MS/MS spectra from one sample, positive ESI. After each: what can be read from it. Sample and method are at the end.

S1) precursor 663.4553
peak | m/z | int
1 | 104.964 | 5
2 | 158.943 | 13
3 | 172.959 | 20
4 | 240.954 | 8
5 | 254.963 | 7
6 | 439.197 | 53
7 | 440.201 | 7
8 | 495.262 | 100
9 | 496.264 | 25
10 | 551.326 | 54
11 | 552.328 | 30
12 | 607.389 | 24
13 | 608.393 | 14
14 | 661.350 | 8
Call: Ion formula C42H64O4P+; adduct and structure open. A better scan would help confirm this. It comes off at 511 s.

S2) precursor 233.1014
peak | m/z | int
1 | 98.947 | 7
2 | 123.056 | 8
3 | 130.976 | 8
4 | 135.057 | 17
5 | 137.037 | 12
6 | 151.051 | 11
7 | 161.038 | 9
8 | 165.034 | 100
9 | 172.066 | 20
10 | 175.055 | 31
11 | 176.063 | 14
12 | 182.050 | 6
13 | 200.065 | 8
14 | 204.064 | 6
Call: Small ions: 123.056 C6H7N2O+. It comes off at 285 s.

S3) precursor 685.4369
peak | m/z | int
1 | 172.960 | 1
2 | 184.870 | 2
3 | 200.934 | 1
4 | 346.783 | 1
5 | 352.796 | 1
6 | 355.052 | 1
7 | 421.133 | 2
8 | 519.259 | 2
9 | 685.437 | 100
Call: Ion formula C42H63NaO4P+; adduct and structure open. This ion alone may not settle the call. It comes off at 412 s.

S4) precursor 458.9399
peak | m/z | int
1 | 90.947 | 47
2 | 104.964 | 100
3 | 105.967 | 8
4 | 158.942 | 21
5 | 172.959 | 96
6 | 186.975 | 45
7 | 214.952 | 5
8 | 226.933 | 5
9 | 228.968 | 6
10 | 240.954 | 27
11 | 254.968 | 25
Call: Reads as inorganic or metal-containing ion. Estimated probability 0.80. It comes off at 563 s.

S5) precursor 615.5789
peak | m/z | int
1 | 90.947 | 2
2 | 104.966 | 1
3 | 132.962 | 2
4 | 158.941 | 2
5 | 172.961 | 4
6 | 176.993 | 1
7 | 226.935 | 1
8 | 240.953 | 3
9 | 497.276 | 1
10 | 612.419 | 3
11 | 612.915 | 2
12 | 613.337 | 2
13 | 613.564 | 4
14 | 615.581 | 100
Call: Reads as inorganic or metal-containing ion. Estimated probability 0.65. It comes off at 534 s.

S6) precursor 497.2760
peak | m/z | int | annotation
1 | 385.151 | 2 | C18H18N8NaO+
2 | 441.212 | 35 | C22H26N8NaO+ loss of C4H8
3 | 442.213 | 9 | 
4 | 443.219 | 2 | 
5 | 497.276 | 100 | precursor
Call: Ion formula probably C26H34N8NaO+. A better scan would help confirm this. Estimated probability 0.78. It comes off at 341 s.

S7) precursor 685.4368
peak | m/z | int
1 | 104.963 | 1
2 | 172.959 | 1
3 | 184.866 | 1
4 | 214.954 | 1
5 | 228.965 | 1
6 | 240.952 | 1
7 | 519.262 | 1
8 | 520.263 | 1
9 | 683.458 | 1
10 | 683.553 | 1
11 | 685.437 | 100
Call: Ion formula probably C37H67O7P2+. A better scan would help confirm this. It comes off at 438 s.

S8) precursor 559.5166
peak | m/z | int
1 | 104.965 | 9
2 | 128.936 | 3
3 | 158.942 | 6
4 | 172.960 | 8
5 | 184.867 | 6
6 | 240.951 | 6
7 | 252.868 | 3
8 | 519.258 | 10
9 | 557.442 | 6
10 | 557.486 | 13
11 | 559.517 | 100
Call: Reads as inorganic or metal-containing ion. Estimated probability 0.80. It comes off at 455 s.

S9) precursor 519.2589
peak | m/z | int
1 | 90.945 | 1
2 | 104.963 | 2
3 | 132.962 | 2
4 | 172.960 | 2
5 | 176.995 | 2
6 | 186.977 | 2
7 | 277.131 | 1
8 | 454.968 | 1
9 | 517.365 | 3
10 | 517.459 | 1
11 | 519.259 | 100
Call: Ion formula C27H34F3N4O3+; adduct and structure open. A better scan would help confirm this. It comes off at 530 s.

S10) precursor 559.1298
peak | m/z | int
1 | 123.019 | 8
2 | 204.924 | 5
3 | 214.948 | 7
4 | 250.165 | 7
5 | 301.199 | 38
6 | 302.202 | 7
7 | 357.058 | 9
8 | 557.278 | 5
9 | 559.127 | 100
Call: Ion formula probably C26H25ClN6NaO3S+. A better scan would help confirm this. It comes off at 373 s.

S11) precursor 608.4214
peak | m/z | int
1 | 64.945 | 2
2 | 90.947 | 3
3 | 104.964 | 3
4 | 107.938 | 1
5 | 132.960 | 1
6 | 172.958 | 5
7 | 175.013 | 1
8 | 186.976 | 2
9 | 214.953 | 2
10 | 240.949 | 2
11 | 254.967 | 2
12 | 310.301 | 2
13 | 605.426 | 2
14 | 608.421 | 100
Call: Ion formula probably C31H64NO6P2+. A better scan would help confirm this. It comes off at 473 s.

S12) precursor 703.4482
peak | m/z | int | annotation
1 | 172.960 | 3 | 
2 | 214.955 | 3 | 
3 | 240.951 | 6 | 
4 | 254.970 | 3 | 
5 | 439.203 | 13 | C26H32O4P+
6 | 495.263 | 100 | C28H41NaO4P+
7 | 496.262 | 5 | 
8 | 551.327 | 92 | 
9 | 552.332 | 8 | 
10 | 607.393 | 73 | C38H56O4P+ loss of C4H9NaO
11 | 608.400 | 4 | 
12 | 663.456 | 57 | C42H64O4P+ loss of HNaO
13 | 685.443 | 3 | 
14 | 701.406 | 7 | 
Call: Ion formula probably C42H65NaO5P+. Estimated probability 0.87. It comes off at 510 s.

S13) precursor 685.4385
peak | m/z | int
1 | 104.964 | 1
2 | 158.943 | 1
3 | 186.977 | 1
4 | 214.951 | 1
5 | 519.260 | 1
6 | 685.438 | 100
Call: Ion formula probably C42H63NaO4P+. This ion alone may not settle the call. It comes off at 474 s.

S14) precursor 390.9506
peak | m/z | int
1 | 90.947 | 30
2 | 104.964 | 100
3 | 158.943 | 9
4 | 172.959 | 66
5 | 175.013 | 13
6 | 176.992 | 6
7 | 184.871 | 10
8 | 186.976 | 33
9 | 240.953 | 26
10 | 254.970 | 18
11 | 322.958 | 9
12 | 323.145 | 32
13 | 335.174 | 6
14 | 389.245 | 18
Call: Reads as inorganic or metal-containing ion. Estimated probability 0.80. It comes off at 543 s.

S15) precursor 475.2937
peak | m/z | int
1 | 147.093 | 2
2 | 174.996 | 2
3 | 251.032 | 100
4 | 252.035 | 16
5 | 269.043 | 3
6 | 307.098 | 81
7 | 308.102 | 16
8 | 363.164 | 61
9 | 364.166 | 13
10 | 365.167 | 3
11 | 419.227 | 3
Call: Ion formula probably C26H35N8O+. This ion alone may not settle the call. Much of the strong signal is not assigned to this ion. It comes off at 340 s.

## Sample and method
Species named by the depositors: Skin microbe isolates
Instrument: impact HD
Preparation in this study: Cultures in TSB extracted by SPE Oasis HLB 96-well plate, eluted with 100% MeOH, resuspended in 80% MeOH with 1 uM amitriptyline. UPLC Kinetex C18 column, Bruker Maxis Impact Q-TOF, ESI positive mode.
Extract: SPE HLB, 100% MeOH elution
Setting: human skin isolate
Medium: TSB
Material: culture extract of skin isolate
Data set: Human Skin Microbiome Isolates
Repository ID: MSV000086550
